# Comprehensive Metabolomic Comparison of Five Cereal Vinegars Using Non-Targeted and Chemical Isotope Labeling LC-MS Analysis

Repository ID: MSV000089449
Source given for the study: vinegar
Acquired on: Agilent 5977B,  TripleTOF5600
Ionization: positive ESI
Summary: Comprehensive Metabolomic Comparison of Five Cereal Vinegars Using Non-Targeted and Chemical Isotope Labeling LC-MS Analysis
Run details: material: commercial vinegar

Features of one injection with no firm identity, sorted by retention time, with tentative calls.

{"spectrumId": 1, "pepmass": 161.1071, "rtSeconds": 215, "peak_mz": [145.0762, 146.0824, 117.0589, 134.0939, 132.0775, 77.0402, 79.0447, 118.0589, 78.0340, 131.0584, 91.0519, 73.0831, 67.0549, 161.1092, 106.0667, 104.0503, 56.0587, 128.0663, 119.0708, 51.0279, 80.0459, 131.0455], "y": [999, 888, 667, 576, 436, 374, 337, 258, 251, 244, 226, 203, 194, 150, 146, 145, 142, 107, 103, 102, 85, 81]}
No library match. Formula: undetermined. Low-mass fragments fit 119.0708 C5H11O3+, 104.0503 C7H6N+, 78.0340 C5H4N+, 67.0549 C5H7+.

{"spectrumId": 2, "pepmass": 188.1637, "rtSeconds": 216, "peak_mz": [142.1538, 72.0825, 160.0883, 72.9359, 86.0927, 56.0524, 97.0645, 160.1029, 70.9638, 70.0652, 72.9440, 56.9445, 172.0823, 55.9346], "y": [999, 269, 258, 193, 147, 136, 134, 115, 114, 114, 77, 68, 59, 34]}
Likely formula C10H21NO2 ([M+H]+, ion C10H22NO2+). Some main peaks are unassigned, so the spectrum may be mixed.

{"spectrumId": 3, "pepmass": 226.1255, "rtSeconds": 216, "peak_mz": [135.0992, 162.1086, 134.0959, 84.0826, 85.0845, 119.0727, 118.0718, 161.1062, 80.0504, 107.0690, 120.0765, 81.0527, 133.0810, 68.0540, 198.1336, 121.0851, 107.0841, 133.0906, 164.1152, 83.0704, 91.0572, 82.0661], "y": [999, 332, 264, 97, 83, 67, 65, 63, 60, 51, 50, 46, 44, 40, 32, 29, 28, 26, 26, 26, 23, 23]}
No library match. Formula: undetermined. Low-mass fragments fit 134.0959 C9H12N+, 80.0504 C5H6N+.

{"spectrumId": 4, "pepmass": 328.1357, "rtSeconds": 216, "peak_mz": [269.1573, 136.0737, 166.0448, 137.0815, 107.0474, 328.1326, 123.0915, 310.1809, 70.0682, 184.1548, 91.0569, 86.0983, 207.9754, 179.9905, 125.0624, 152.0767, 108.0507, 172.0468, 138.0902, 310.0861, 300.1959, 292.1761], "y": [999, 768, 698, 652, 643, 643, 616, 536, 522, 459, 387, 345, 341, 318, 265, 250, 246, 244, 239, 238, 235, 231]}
Tentative composition C18H19N2O4+. What was isolated is the M+1 isotope of that ion.

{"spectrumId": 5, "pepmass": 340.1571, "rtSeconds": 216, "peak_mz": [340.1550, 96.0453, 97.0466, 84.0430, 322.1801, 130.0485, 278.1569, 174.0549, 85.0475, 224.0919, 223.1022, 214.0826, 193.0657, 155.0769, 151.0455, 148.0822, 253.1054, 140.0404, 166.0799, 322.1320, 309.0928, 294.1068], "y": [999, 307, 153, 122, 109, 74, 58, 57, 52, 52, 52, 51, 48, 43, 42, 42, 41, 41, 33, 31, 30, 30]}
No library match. Formula: undetermined. Low-mass fragments fit 96.0453 C5H6NO+.

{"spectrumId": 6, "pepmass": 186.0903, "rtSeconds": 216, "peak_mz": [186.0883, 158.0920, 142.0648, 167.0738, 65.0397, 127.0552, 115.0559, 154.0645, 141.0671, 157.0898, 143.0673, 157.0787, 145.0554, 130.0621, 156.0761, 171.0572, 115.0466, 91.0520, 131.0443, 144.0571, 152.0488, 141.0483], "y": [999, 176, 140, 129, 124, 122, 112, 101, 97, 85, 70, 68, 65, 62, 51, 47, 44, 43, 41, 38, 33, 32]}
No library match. Formula: undetermined. Mass differences fit CH4O to 154.0645. Low-mass fragments fit 142.0648 C10H8N+, 127.0552 C10H7+, 65.0397 C5H5+.

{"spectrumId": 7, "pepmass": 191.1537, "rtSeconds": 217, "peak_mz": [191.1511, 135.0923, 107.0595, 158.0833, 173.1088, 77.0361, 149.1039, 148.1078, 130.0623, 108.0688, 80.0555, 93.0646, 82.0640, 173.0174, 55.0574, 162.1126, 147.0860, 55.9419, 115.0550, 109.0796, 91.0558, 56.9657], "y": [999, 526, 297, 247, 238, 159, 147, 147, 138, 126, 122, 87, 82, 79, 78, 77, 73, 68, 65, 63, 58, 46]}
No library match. Formula: undetermined. Mass differences fit C4H8 to 135.0923.

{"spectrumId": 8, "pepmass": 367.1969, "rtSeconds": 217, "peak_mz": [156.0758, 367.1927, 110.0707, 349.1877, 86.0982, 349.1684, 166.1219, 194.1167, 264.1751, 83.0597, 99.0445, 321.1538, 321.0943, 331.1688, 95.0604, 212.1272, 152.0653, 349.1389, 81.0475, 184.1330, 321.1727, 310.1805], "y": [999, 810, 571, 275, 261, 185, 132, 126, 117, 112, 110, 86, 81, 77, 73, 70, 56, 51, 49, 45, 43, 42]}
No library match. Ranked ion formulas (unconfirmed): C17H27N4O5+ (63% of fragment height). Mass differences fit H2O to 349.1877. Low-mass fragments fit 95.0604 C5H7N2+.

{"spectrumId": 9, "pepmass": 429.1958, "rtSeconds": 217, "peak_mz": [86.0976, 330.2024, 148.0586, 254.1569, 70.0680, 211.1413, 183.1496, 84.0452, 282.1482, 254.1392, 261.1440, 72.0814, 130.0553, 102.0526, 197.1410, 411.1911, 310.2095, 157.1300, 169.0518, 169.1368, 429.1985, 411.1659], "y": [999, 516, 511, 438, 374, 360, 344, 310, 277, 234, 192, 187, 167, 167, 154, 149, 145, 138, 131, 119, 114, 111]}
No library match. Formula: undetermined. Low-mass fragments fit 86.0976 C5H12N+, 84.0452 C4H6NO+, 72.0814 C4H10N+.

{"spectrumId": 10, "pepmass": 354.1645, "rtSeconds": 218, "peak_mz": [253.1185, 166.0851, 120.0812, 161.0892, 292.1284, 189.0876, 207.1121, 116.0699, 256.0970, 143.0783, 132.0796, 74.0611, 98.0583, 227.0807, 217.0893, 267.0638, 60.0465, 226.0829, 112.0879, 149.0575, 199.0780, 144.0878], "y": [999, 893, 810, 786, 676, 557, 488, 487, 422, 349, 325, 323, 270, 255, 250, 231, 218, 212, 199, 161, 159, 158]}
Likely formula C16H23N3O6 ([M+H]+, ion C16H24N3O6+).
Possible structures for C16H23N3O6 [M+H]+ (probability): Ser-Thr-Phe, CC(O)C(NC(=O)C(N)CO)C(=O)NC(Cc1ccccc1)C(=O)O (18%); Thr-Ser-Phe, CC(O)C(N)C(=O)NC(CO)C(=O)NC(Cc1ccccc1)C(=O)O (18%); NC(CCO)C(=O)NC(CO)C(=O)NC(Cc1ccccc1)C(=O)O (in silico) (4%); Ser-Phe-Thr, CC(O)C(NC(=O)C(Cc1ccccc1)NC(=O)C(N)CO)C(=O)O (3%); other (57%)
Assigned peaks: 292.1284: C14H18N3O4+ (loss of C2H6O2); 256.0970: C15H14NO3+ (loss of CH10N2O3); 253.1185: C12H17N2O4+ (loss of C4H7NO2); 227.0807: C13H11N2O2+ (loss of C3H13NO4); 226.0829: C9H12N3O4+ (loss of C7H12O2); 207.1121: C11H15N2O2+ (loss of C5H9NO4); 189.0876: C7H13N2O4+ (loss of C9H11NO2); 149.0575: C7H7N3O+•; 120.0812: C8H10N+; 116.0699: C5H10NO2+; 112.0879: C5H10N3+; 74.0611: C3H8NO+

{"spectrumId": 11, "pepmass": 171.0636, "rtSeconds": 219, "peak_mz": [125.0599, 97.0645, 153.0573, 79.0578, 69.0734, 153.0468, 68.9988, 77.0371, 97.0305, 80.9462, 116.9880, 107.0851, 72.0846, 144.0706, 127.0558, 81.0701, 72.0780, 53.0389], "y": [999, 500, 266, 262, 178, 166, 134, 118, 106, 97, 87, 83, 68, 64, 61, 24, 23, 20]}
Tentative composition C8H11O4+.
Assigned peaks: 125.0599: C7H9O2+ (loss of CH2O2); 97.0645: C6H9O+ (loss of C2H2O3)

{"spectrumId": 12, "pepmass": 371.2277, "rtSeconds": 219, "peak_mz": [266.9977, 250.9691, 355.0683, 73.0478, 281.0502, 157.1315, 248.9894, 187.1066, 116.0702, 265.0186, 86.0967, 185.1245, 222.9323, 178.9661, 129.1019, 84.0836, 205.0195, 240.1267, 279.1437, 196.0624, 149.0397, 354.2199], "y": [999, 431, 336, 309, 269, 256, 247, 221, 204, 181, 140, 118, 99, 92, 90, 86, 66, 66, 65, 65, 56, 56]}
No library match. Formula: undetermined. Low-mass fragments fit 116.0702 C5H10NO2+, 86.0967 C5H12N+.

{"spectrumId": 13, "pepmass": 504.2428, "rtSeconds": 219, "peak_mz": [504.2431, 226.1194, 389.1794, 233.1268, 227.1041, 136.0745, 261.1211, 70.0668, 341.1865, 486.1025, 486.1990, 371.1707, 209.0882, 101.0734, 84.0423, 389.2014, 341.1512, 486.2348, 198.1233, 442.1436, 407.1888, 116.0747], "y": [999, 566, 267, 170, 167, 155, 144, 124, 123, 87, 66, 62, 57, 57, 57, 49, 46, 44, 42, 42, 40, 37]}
Tentative composition C24H34N5O7+.
Assigned peaks: 504.2431: C24H34N5O7+ (precursor); 486.2348: C24H32N5O6+ (loss of H2O); 389.2014: C16H29N4O7+ (loss of C8H5N); 371.1707: C19H23N4O4+ (loss of C5H11NO3); 341.1865: C20H25N2O3+ (loss of C4H9N3O4); 341.1512: C19H21N2O4+ (loss of C5H13N3O3); 227.1041: C10H15N2O4+; 226.1194: C10H16N3O3+; 209.0882: C5H13N4O5+; 198.1233: C9H16N3O2+; 136.0745: C6H8N4+•

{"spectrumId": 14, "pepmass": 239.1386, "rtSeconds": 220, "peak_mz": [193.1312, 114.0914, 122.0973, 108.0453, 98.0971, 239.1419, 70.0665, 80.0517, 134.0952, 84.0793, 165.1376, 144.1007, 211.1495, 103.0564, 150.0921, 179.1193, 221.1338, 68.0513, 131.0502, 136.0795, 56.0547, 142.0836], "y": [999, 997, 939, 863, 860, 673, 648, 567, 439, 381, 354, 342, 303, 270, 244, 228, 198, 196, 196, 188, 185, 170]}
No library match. Formula: undetermined. Mass differences fit C2H4O2 to 179.1193. Low-mass fragments fit 150.0921 C9H12NO+, 122.0973 C8H12N+, 108.0453 C6H6NO+, 98.0971 C6H12N+.

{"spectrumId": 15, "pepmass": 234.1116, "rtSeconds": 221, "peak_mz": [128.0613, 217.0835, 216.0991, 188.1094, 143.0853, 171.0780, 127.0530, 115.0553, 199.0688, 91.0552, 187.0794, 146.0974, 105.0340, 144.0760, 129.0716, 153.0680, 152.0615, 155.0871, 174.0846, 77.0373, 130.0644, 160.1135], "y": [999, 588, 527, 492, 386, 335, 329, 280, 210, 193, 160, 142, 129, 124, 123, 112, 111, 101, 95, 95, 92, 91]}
Ion formula C13H16NO3+; adduct and structure open. This scan alone may not settle the call.

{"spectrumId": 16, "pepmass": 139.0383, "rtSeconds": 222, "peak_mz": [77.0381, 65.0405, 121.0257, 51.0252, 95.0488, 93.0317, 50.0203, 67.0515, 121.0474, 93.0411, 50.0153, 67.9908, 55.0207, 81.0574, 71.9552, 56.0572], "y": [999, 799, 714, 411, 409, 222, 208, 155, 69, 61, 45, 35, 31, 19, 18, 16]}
Ion formula C7H7O3+; adduct and structure open. This scan alone may not settle the call.

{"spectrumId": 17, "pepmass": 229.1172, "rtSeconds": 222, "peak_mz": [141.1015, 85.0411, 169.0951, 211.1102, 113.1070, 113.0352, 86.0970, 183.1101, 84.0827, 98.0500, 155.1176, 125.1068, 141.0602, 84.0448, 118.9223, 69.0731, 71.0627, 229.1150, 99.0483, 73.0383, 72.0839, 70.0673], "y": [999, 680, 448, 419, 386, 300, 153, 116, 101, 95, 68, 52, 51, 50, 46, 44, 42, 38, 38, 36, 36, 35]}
Tentatively Pyroglutamylvaline, CC(C)C(NC(=O)C1CCC(=O)N1)C(=O)O or a related isomer (C10H16N2O4, [M+H]+). This scan alone may not settle the call.
Possible structures for C10H16N2O4 [M+H]+ (probability): Pyroglutamylvaline, CC(C)C(NC(=O)C1CCC(=O)N1)C(=O)O (48%); other (52%)
Assigned peaks: 155.1176: C8H15N2O+ (loss of C2H2O3); 141.1015: C7H13N2O+ (loss of C3H4O3); 125.1068: C7H13N2+ (loss of C3H4O4); 113.1070: C6H13N2+ (loss of C4H4O4); 113.0352: C4H5N2O2+ (loss of C6H12O2); 86.0970: C5H12N+ (loss of C5H5NO4); 84.0448: C4H6NO+ (loss of C6H11NO3)

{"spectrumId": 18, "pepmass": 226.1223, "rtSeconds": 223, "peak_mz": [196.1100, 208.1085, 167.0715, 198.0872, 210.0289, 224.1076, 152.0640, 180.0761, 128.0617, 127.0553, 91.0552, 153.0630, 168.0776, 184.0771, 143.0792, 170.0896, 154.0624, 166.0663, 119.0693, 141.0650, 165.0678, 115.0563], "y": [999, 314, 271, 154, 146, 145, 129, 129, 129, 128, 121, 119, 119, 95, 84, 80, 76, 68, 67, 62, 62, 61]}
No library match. Formula: undetermined. Low-mass fragments fit 127.0553 C10H7+, 119.0693 C5H11O3+, 91.0552 C7H7+.

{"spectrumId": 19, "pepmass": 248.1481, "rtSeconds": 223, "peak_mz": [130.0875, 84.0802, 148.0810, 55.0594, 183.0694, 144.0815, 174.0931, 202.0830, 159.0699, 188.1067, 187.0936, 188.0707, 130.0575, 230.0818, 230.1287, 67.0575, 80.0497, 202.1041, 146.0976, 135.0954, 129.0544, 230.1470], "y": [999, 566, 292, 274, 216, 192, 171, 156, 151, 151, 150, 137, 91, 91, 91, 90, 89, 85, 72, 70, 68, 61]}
Likely formula C11H21NO5 ([M+H]+, ion C11H22NO5+). Likely class: Carboxylic acids and derivatives.
Assigned peaks: 146.0976: C10H12N+ (loss of CH10O5); 144.0815: C10H10N+ (loss of CH12O5); 130.0875: C6H12NO2+ (loss of C5H10O3); 129.0544: C6H9O3+ (loss of C5H13NO2); 84.0802: C5H10N+ (loss of C6H12O5); 80.0497: C5H6N+ (loss of C6H16O5)

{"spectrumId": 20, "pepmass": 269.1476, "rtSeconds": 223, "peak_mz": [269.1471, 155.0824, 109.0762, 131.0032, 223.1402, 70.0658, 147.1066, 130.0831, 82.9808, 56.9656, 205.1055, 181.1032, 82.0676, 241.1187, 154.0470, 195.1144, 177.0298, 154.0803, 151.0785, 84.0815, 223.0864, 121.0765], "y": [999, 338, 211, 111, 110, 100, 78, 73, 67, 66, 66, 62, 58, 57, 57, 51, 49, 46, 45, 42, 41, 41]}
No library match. Formula: undetermined. Low-mass fragments fit 84.0815 C5H10N+, 70.0658 C4H8N+.

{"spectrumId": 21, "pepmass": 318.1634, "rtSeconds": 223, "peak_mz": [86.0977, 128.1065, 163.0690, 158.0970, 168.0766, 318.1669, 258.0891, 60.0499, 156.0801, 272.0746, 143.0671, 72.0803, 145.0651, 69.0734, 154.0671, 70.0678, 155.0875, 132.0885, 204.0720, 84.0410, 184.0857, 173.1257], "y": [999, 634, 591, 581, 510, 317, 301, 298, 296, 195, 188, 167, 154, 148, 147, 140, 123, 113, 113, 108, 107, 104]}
Tentative composition C13H24N3O6+. The call may need more than this one scan.

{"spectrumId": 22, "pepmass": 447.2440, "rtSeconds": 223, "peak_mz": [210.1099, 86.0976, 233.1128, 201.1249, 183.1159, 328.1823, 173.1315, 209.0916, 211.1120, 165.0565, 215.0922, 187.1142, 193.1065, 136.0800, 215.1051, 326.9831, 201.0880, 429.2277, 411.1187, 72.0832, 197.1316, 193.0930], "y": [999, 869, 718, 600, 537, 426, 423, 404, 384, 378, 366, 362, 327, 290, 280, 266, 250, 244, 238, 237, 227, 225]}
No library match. Formula: undetermined. Low-mass fragments fit 86.0976 C5H12N+.
